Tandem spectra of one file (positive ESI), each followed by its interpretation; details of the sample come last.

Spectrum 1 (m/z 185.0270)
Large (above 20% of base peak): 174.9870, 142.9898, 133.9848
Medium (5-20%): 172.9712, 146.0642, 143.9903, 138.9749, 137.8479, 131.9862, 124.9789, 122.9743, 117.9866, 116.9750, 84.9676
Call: Reads as inorganic or metal-containing ion. Confidence 0.80. Elutes at 53 s.

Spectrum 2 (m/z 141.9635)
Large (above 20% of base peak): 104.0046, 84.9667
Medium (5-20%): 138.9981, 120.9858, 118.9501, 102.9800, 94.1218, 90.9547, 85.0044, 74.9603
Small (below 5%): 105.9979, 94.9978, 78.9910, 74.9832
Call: Reads as inorganic or metal-containing ion. A better scan would help confirm this. Confidence 0.78. Elutes at 43 s.

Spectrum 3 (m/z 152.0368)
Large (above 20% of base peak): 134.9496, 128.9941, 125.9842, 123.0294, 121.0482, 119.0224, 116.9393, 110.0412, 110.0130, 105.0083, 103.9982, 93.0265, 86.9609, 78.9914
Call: No formula scored well. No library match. Elutes at 46 s.

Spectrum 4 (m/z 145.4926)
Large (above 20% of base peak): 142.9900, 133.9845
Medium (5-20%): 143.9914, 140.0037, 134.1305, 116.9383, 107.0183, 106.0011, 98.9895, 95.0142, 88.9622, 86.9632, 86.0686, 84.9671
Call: No formula scored well. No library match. Elutes at 47 s.

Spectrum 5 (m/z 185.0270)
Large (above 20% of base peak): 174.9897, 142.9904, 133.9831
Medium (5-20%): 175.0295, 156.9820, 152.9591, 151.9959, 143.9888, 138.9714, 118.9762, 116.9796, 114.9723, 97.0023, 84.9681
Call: Reads as inorganic or metal-containing ion. Confidence 0.80. Elutes at 56 s.

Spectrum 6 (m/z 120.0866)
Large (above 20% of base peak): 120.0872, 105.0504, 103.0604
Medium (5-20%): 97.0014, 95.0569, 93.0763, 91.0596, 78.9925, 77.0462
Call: Mass differences fit NH3 to 103.0604, HCN to 93.0763. No formula scored well. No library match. Elutes at 41 s.

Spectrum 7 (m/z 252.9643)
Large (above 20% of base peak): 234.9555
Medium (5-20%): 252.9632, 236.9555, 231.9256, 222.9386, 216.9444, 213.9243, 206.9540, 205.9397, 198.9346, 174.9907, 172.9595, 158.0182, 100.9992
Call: Reads as inorganic or metal-containing ion. A better scan would help confirm this. Confidence 0.78. Elutes at 45 s.

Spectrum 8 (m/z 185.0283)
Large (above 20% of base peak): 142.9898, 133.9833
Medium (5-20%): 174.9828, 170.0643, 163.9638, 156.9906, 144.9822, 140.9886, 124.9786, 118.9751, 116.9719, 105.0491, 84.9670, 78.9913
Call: Reads as inorganic or metal-containing ion. A better scan would help confirm this. Confidence 0.78. Elutes at 48 s.

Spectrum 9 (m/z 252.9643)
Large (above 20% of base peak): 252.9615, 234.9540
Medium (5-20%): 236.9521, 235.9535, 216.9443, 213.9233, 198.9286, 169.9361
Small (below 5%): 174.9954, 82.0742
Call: Reads as inorganic or metal-containing ion. Confidence 0.80. Elutes at 43 s.

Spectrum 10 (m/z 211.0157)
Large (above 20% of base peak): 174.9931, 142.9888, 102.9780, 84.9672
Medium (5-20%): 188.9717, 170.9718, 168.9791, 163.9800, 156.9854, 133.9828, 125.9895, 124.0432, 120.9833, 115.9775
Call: Mass differences fit 3 H2O to 156.9854. No formula scored well. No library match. Elutes at 43 s.

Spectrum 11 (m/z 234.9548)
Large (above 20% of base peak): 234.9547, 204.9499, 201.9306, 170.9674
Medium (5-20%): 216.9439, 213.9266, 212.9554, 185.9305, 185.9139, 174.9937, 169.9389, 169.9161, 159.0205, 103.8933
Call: Mass differences fit H2O to 216.9439. No formula scored well. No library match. Elutes at 57 s.

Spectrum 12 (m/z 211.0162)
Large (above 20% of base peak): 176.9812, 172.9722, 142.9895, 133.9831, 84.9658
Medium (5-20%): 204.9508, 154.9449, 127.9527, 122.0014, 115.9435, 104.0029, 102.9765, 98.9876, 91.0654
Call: Reads as inorganic or metal-containing ion. A better scan would help confirm this. Confidence 0.78. Elutes at 49 s.

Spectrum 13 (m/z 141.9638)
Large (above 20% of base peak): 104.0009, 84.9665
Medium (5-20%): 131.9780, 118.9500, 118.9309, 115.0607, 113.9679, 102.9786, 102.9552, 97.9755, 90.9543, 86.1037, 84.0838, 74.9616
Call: Reads as inorganic or metal-containing ion. A better scan would help confirm this. Confidence 0.78. Elutes at 44 s.

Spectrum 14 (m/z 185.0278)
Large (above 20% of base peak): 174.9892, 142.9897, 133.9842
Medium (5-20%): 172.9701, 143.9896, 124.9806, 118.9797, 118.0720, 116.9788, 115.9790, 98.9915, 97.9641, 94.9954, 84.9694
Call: Reads as inorganic or metal-containing ion. Confidence 0.80. Elutes at 52 s.

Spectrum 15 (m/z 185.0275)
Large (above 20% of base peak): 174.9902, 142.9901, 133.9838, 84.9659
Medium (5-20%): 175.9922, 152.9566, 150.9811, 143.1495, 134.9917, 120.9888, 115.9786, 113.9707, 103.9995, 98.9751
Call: Reads as inorganic or metal-containing ion. A better scan would help confirm this. Confidence 0.78. Elutes at 50 s.

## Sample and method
Species: Mus musculus
Mass spectrometer: impact
Run details: extract: aqueous (50% methanol); time: 8 weeks post-infection; treatment: Leishmania major infection; material: ear tissue, lesion site or matched center
Dataset: Leishmania major ear infection Apr 2017
MassIVE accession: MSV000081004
